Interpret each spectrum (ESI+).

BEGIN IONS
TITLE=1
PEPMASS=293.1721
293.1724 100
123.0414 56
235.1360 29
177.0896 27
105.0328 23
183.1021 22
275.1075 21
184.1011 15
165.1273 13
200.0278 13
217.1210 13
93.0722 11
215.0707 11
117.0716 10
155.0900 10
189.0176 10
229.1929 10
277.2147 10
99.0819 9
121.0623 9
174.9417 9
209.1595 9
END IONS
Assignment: Ion formula probably C15H26NaO4+. RT = 4.2 min

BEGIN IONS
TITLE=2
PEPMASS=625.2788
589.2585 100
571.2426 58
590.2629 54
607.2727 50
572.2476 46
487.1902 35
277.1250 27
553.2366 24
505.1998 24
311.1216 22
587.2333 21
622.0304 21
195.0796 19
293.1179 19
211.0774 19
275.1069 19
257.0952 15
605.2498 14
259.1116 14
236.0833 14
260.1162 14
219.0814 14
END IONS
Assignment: Ion formula probably C38H41O8+. RT = 4.3 min

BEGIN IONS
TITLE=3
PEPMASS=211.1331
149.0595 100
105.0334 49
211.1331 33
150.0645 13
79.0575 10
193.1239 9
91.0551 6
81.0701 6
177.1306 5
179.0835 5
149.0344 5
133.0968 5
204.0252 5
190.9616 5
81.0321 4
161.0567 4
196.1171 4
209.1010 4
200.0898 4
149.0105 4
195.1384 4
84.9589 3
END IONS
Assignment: Ion C12H19O3+, likely [M+H]+ of C12H18O3; structure open. This scan alone may not settle the call. RT = 4.3 min.
Assigned peaks: 211.1331: C12H19O3+ (precursor) | 149.0595: C9H9O2+ (loss of C3H10O) | 105.0334: C7H5O+ | 91.0551: C7H7+ | 81.0701: C6H9+

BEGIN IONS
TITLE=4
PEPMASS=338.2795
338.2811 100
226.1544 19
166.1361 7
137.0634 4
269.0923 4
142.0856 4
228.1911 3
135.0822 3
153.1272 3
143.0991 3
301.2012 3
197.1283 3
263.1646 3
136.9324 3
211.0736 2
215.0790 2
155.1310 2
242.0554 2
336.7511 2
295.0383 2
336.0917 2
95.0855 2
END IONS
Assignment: Ion formula probably C19H36N3O2+. This scan alone may not settle the call. RT = 4.3 min

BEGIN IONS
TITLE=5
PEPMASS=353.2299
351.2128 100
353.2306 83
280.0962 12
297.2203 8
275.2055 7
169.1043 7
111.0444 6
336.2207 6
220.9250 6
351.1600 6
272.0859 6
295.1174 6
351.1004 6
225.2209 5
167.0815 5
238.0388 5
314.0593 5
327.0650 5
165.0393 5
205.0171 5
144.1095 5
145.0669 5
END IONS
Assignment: Low-mass fragments fit 111.0444 C6H7O2+. No formula scored well. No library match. RT = 4.3 min

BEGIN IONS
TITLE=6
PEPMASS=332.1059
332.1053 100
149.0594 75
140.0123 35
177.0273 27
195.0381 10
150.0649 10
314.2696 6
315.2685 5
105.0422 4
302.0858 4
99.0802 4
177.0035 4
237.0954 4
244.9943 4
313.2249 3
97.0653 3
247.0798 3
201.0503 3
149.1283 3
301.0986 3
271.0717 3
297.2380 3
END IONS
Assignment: Ion C18H19ClNO3+, likely [M+H]+ of C18H18ClNO3; structure open. This scan alone may not settle the call. RT = 4.3 min.
Assigned peaks: 332.1053: C18H19ClNO3+ (precursor) | 149.0594: C9H9O2+ | 99.0802: C6H11O+ | 97.0653: C6H9O+

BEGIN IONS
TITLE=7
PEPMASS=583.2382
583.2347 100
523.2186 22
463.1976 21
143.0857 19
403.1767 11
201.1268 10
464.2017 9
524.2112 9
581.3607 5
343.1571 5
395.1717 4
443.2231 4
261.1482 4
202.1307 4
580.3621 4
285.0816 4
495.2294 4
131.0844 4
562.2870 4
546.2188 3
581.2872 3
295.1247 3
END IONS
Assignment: Ion formula probably C28H39O13+. RT = 4.3 min.
Structure candidates for C28H38O13 [M+H]+, most likely first: CC(=O)OCC1=CC2OC(=O)C3(C)OC23C(OC(C)=O)C2C(C)C(O)CC(OC(C)=O)C2(C)C(OC(C)=O)CC1O (0.10) | something else (0.90)
Assigned peaks: 583.2347: C28H39O13+ (precursor) | 523.2186: C26H35O11+ (loss of C2H4O2) | 463.1976: C24H31O9+ | 403.1767: C22H27O7+ | 395.1717: C20H27O8+ | 285.0816: C9H17O10+ | 261.1482: C16H21O3+ | 201.1268: C14H17O+ | 143.0857: C11H11+ | 131.0844: C10H11+

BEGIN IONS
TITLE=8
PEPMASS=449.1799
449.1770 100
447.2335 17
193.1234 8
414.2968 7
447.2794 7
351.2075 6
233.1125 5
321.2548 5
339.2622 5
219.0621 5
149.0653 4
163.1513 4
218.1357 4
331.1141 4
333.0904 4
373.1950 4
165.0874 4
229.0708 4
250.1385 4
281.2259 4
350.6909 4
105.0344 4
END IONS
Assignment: Ion formula probably C21H30NaO9+. This scan alone may not settle the call. RT = 4.3 min

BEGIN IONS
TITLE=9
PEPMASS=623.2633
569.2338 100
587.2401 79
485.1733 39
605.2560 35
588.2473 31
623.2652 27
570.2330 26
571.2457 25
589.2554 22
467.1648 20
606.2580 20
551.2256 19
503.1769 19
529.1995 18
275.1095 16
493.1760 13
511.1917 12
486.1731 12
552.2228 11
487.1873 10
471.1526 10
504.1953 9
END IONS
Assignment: Losses from the precursor: 2 H2O to 587.2401, 3 H2O to 569.2338. No formula scored well. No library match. RT = 4.4 min

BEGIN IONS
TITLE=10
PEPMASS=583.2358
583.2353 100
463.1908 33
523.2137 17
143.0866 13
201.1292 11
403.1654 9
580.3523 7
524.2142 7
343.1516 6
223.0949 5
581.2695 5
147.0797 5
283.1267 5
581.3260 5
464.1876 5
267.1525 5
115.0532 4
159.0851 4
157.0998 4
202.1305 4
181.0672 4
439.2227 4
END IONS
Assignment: Ion formula C26H40NaO13+; adduct and structure open. This scan alone may not settle the call. RT = 4.4 min

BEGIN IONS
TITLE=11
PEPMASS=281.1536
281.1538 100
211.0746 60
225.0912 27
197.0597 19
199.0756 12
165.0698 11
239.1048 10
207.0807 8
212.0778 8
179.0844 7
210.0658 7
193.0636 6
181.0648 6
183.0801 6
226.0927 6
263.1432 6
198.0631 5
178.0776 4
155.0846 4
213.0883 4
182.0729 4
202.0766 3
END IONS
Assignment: Ion C19H21O2+, likely [M+H]+ of C19H20O2; structure open. RT = 4.4 min.
Assigned peaks: 281.1538: C19H21O2+ (precursor) | 263.1432: C19H19O+ (loss of H2O) | 225.0912: C15H13O2+ (loss of C4H8) | 211.0746: C14H11O2+ (loss of C5H10) | 207.0807: C15H11O+ (loss of C4H10O) | 199.0756: C13H11O2+ (loss of C6H10) | 197.0597: C13H9O2+ (loss of C6H12) | 193.0636: C14H9O+ (loss of C5H12O) | 183.0801: C13H11O+ (loss of C6H10O) | 181.0648: C13H9O+ | 179.0844: C14H11+ | 165.0698: C13H9+ | 155.0846: C12H11+

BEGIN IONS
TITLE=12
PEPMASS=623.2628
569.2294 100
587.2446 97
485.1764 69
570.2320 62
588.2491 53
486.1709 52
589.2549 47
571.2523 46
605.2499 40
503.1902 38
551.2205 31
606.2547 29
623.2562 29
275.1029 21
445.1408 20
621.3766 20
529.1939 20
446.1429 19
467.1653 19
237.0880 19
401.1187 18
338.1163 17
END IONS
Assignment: Losses from the precursor: H2O to 605.2499, 3 H2O to 569.2294. No formula scored well. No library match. RT = 4.4 min

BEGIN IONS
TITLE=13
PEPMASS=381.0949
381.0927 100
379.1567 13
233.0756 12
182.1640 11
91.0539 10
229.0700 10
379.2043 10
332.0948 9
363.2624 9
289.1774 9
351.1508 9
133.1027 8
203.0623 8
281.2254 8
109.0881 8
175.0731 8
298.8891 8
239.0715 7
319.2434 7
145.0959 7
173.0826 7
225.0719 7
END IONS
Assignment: Ion formula probably C19H18NaO7+. This scan alone may not settle the call. RT = 4.4 min

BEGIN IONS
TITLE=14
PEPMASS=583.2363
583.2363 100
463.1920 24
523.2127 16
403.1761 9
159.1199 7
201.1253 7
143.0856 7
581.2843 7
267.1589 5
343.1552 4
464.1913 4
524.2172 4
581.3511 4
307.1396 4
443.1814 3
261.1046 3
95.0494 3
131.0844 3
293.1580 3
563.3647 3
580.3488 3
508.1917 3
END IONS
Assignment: Ion formula C26H40NaO13+; adduct and structure open. This scan alone may not settle the call. RT = 4.4 min.
Assigned peaks: 583.2363: C26H40NaO13+ (precursor) | 523.2127: C24H36NaO11+ (loss of C2H4O2) | 463.1920: C22H32NaO9+ | 307.1396: C13H23O8+ | 293.1580: C13H25O7+ | 267.1589: C15H23O4+ | 201.1253: C12H18NaO+ | 143.0856: C11H11+ | 95.0494: C6H7O+

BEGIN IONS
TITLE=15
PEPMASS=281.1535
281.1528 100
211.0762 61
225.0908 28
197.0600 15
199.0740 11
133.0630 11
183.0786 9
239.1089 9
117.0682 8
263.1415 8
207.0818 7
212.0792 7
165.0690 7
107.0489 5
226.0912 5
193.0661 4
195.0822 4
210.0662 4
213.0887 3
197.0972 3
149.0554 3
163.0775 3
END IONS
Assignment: Ion C19H21O2+, likely [M+H]+ of C19H20O2; structure open. RT = 4.4 min.
Structure candidates for C19H20O2 [M+H]+, most likely first: Oc1ccc2cc1-c1cc(ccc1O)CCCC=CCC2 (in silico) (0.07) | Oc1ccc2cc1Oc1ccc(cc1)CCCC=CCC2 (0.04) | something else (0.89)
Assigned peaks: 281.1528: C19H21O2+ (precursor) | 263.1415: C19H19O+ (loss of H2O) | 225.0908: C15H13O2+ (loss of C4H8) | 211.0762: C14H11O2+ (loss of C5H10) | 199.0740: C13H11O2+ (loss of C6H10) | 197.0600: C13H9O2+ (loss of C6H12) | 165.0690: C13H9+ | 107.0489: C7H7O+

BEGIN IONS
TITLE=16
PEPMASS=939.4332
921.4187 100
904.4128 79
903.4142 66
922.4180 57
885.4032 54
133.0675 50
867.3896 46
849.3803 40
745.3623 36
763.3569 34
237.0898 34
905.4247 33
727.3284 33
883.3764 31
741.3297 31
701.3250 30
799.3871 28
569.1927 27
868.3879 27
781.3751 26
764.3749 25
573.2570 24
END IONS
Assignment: Losses from the precursor: 2 H2O to 903.4142, 3 H2O to 885.4032. No formula scored well. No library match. RT = 4.4 min

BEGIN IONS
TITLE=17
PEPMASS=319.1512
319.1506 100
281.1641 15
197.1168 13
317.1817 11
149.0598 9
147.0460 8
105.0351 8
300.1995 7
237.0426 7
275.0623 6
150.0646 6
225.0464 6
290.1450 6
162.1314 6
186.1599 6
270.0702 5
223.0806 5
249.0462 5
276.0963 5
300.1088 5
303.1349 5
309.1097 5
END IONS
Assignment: Ion formula probably C16H24NaO5+. This scan alone may not settle the call. RT = 4.4 min

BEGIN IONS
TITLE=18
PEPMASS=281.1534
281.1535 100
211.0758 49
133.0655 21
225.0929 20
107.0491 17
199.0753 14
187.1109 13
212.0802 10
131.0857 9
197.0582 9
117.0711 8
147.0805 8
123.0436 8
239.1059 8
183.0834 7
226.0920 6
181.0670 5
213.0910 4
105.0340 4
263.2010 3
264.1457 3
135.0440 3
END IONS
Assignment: Ion C19H21O2+, likely [M+H]+ of C19H20O2; structure open. RT = 4.4 min.
Structure candidates for C19H20O2 [M+H]+, most likely first: Oc1ccc2cc1Oc1ccc(cc1)CCCC=CCC2 (0.46) | something else (0.54)
Assigned peaks: 281.1535: C19H21O2+ (precursor) | 239.1059: C16H15O2+ (loss of C3H6) | 213.0910: C14H13O2+ (loss of C5H8) | 211.0758: C14H11O2+ (loss of C5H10) | 199.0753: C13H11O2+ (loss of C6H10) | 187.1109: C13H15O+ (loss of C6H6O) | 147.0805: C10H11O+ | 135.0440: C8H7O2+ | 133.0655: C9H9O+ | 131.0857: C10H11+ | 123.0436: C7H7O2+ | 107.0491: C7H7O+ | 105.0340: C7H5O+

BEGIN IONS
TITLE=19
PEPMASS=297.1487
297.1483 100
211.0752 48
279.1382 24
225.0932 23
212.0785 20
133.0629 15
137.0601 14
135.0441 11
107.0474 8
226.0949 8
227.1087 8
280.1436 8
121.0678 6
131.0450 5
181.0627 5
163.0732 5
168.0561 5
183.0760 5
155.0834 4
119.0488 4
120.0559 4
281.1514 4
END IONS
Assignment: Ion formula C19H21O3+; adduct and structure open. RT = 4.4 min

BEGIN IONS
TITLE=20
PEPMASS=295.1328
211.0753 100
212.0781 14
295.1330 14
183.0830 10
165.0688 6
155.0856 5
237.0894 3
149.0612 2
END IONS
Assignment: Ion formula probably C19H19O3+. RT = 4.5 min.
Assigned peaks: 295.1330: C19H19O3+ (precursor) | 211.0753: C14H11O2+ (loss of C5H8O) | 165.0688: C13H9+ | 155.0856: C12H11+

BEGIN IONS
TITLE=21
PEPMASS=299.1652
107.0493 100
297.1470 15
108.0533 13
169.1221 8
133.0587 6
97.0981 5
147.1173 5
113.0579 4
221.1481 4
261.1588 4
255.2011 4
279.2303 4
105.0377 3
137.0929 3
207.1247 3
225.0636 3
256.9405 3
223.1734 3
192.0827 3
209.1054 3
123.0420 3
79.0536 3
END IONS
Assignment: Ion C19H23O3+, likely [M+H]+ of C19H22O3; structure open. RT = 4.5 min.
Structure candidates for C19H22O3 [M+H]+, most likely first: 1,7-bis(4-hydroxyphenyl)heptan-3-one, O=C(CCCCc1ccc(O)cc1)CCc1ccc(O)cc1 (0.14) | something else (0.86)
Assigned peaks: 169.1221: C10H17O2+ | 147.1173: C11H15+ | 107.0493: C7H7O+

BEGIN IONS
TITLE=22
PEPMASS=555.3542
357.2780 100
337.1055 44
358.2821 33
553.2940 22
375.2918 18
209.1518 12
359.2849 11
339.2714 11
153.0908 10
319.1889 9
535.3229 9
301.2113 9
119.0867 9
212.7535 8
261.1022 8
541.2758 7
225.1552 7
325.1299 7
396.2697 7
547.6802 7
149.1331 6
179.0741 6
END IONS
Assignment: Ion formula C30H51O9+; adduct and structure open. This scan alone may not settle the call. RT = 4.5 min

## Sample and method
Source: Homo sapiens
Acquired on: maXis
Study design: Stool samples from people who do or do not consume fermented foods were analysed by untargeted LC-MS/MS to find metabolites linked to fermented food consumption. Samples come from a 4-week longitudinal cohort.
This injection: material: feces
Study: Danone fermentation study
Tags: fecal, fermentation, fermented foods
